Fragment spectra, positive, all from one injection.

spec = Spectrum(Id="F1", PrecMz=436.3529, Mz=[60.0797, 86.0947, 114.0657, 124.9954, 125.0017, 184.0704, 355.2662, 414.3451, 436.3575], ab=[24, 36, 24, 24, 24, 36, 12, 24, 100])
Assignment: Ion formula probably C23H51NO4P+. A better scan would help confirm this. Observed at 2.8 min.

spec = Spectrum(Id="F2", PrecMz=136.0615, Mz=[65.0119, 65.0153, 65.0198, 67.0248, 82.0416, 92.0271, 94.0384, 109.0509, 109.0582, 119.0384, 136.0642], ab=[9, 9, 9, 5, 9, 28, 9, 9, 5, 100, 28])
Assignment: Composition C5H6N5+; not identified further. A better scan would help confirm this. Observed at 2.8 min.

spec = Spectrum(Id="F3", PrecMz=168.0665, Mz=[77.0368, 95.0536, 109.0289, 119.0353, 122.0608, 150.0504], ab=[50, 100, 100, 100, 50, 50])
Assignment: Likely formula C8H9NO3 ([M+H]+, ion C8H10NO3+). A better scan would help confirm this. Observed at 2.8 min.
Peaks:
- 122.0608 = C7H8NO+
- 109.0289 = C6H5O2+
Ranked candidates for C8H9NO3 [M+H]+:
- Pyridoxal, Cc1ncc(CO)c(C=O)c1O 0.25
- 2-amino-2-phenoxyacetic acid, NC(Oc1ccccc1)C(=O)O 0.04
- none of these 0.71

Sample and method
Sample origin: Homo sapiens
Mass spectrometer: ABI Sciex 6600 TripleTOF
Genotype: wild type
Material: Cultured cells
Strain: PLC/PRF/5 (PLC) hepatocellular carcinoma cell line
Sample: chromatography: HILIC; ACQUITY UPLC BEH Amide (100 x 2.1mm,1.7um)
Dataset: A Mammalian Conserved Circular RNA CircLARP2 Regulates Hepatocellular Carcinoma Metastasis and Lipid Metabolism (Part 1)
